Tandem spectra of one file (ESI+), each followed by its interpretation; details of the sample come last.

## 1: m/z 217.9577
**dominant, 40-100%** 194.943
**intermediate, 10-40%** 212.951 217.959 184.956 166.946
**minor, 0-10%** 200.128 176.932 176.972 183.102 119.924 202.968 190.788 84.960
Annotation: Reads as inorganic or metal-containing ion. (p = 0.80). Observed at 186 s.

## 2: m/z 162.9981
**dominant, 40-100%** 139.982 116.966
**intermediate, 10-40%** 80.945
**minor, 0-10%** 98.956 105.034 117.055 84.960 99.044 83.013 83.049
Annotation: Reads as inorganic or metal-containing ion. (p = 0.80). Observed at 173 s.

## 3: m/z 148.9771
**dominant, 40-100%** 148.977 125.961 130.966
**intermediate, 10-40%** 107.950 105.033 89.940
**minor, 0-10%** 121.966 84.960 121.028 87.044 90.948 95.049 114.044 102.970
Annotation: Reads as inorganic or metal-containing ion. (p = 0.80). Observed at 181 s.

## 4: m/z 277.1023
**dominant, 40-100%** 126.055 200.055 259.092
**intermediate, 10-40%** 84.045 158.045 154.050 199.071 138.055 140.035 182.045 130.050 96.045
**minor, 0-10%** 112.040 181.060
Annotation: [M+H]+ of C10H16N2O7; a weak lead is 4,5-diacetamido-3,6-dihydroxyoxane-2-carboxylic acid, CC(=O)NC1C(O)OC(C(=O)O)C(O)C1NC(C)=O or something close to it. (p = 0.51). Observed at 198 s.
Ranked candidates for C10H16N2O7 [M+H]+: 4,5-diacetamido-3,6-dihydroxyoxane-2-carboxylic acid, CC(=O)NC1C(O)OC(C(=O)O)C(O)C1NC(C)=O, p=0.39; 4,5-diacetamido-2,3-dihydroxy-6-oxohexanoic acid, CC(=O)NC(C=O)C(NC(C)=O)C(O)C(O)C(=O)O, p=0.09; none of these, p=0.52
Peak assignments: 84.045 = C4H6NO+ (C6H11NO6 lost); 96.045 = C5H6NO+ (C5H11NO6 lost); 112.040 = C5H6NO2+ (C5H11NO5 lost); 126.055 = C6H8NO2+ (C4H9NO5 lost); 130.050 = C5H8NO3+ (C5H9NO4 lost); 138.055 = C7H8NO2+ (C3H9NO5 lost); 140.035 = C6H6NO3+ (C4H11NO4 lost); 154.050 = C7H8NO3+ (C3H9NO4 lost); 158.045 = C6H8NO4+ (C4H9NO3 lost); 181.060 = C8H9N2O3+ (C2H8O4 lost); 182.045 = C8H8NO4+ (C2H9NO3 lost); 199.071 = C8H11N2O4+ (C2H6O3 lost); 200.055 = C8H10NO5+ (C2H7NO2 lost); 259.092 = C10H15N2O6+ (H2O lost)

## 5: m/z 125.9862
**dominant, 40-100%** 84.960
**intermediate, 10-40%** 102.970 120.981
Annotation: Likely calcium adduct ion: CaC3H4NO2+. (p = 0.65). Observed at 194 s.

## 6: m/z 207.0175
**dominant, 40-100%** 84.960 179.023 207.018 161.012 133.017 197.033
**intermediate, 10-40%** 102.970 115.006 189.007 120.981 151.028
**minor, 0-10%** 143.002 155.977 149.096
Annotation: Likely calcium adduct ion: CaC5H11O6+. (p = 0.79). Observed at 203 s.

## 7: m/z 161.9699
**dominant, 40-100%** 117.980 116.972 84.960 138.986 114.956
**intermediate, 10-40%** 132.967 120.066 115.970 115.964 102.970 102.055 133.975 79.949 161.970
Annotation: Reads as inorganic or metal-containing ion. (p = 0.80). Observed at 177 s.

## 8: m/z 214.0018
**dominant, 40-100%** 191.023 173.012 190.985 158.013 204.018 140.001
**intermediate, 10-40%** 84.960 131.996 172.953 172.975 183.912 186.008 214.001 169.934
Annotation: Reads as metal adduct ion. (p = 0.66). Observed at 205 s.

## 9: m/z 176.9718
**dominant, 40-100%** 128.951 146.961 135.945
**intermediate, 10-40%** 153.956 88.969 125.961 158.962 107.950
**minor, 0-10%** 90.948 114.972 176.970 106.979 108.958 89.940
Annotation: Reads as inorganic or metal-containing ion. (p = 0.80). Observed at 196 s.

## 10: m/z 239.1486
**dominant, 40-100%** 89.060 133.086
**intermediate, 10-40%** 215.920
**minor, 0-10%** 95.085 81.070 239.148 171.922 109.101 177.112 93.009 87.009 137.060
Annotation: [M+H]+ of C10H22O6, probably pentaethylene glycol, OCCOCCOCCOCCOCCO. Class: Organooxygen compounds. (p = 0.77). Observed at 211 s.
Ranked candidates for C10H22O6 [M+H]+: pentaethylene glycol, OCCOCCOCCOCCOCCO, p=0.77; none of these, p=0.23
Peak assignments: 81.070 = C6H9+ (C4H14O6 lost); 89.060 = C4H9O2+ (piece *CCOCCO); 95.085 = C7H11+ (C3H12O6 lost); 109.101 = C8H13+ (C2H10O6 lost); 133.086 = C6H13O3+ (piece *CCOCCOCCO); 239.148 = C10H23O6+ (precursor)

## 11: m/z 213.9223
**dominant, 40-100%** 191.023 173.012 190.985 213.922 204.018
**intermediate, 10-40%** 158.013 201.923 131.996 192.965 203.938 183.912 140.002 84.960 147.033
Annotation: Reads as inorganic or metal-containing ion. (p = 0.80). Observed at 209 s.

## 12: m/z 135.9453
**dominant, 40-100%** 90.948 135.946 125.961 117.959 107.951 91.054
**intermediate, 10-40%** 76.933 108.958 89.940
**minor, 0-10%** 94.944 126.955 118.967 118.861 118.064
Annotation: Reads as inorganic or metal-containing ion. (p = 0.80). Observed at 187 s.

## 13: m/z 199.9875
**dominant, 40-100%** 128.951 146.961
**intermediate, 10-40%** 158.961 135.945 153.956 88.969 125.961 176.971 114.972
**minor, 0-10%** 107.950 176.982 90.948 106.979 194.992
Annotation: Reads as inorganic or metal-containing ion. (p = 0.80). Observed at 185 s.

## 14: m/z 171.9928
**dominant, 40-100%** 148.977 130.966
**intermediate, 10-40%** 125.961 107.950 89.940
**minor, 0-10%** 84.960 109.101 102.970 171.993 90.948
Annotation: Reads as inorganic or metal-containing ion. (p = 0.80). Observed at 206 s.

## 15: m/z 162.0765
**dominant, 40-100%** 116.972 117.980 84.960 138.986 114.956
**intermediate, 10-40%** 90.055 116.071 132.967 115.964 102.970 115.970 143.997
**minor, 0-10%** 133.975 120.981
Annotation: Mass differences fit CH2O2 to 116.071. Fragments with one fitting formula: 116.071 C5H10NO2+, 90.055 C3H8NO2+. Observed at 216 s.

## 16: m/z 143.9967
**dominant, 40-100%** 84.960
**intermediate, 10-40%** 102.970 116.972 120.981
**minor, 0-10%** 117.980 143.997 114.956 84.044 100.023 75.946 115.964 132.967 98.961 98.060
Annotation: Reads as inorganic or metal-containing ion. (p = 0.80). Observed at 205 s.

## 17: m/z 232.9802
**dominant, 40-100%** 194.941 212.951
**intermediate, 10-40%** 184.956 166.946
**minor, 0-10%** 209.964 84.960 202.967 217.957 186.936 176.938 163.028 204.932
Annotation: Reads as inorganic or metal-containing ion. (p = 0.80). Observed at 180 s.

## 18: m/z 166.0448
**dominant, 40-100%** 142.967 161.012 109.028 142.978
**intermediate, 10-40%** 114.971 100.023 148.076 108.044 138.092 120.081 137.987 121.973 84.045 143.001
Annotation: No annotation. Observed at 207 s.

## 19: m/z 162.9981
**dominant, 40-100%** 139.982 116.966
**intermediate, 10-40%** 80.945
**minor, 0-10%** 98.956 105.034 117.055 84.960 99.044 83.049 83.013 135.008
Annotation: Reads as inorganic or metal-containing ion. (p = 0.80). Observed at 212 s.

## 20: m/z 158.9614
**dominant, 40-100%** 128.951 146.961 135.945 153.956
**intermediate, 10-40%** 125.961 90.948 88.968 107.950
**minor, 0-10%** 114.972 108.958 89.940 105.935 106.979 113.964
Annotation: Reads as inorganic or metal-containing ion. (p = 0.80). Observed at 195 s.

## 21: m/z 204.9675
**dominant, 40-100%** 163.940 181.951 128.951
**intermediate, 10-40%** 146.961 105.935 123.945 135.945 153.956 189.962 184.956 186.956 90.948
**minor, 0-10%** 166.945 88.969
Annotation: Reads as inorganic or metal-containing ion. (p = 0.80). Observed at 182 s.

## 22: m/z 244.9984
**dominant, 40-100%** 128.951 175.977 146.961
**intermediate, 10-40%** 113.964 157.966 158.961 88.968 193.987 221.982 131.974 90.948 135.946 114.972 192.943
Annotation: Reads as inorganic or metal-containing ion. (p = 0.80). Observed at 203 s.

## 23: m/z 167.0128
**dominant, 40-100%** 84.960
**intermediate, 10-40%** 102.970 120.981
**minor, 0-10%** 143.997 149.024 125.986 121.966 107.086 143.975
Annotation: Reads as inorganic or metal-containing ion. (p = 0.80). Observed at 184 s.

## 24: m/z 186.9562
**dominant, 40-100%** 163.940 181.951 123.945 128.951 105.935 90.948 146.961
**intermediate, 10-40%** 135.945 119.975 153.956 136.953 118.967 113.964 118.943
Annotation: Reads as inorganic or metal-containing ion. (p = 0.80). Observed at 182 s.

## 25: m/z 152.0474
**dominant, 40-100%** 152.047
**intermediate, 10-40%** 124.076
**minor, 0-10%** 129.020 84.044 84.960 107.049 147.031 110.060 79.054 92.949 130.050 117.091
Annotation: Fragments with one fitting formula: 107.049 C7H7O+, 84.044 C4H6NO+. Observed at 203 s.

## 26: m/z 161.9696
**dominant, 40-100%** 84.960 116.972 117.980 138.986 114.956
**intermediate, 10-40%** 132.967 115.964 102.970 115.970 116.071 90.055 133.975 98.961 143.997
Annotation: Reads as inorganic or metal-containing ion. (p = 0.80). Observed at 219 s.

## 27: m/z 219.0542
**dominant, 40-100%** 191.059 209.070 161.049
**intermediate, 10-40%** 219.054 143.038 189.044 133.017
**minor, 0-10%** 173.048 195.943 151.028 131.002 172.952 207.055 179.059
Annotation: Likely calcium adduct ion: CaC7H15O5+. (p = 0.86). Observed at 173 s.

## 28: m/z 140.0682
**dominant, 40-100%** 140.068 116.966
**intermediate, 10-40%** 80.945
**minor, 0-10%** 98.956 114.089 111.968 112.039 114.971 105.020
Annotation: Reads as inorganic or metal-containing ion. (p = 0.80). Observed at 193 s.

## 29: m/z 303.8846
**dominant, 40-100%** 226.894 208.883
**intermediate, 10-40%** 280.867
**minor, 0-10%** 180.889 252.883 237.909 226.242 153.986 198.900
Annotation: Reads as inorganic or metal-containing ion. (p = 0.80). Observed at 178 s.
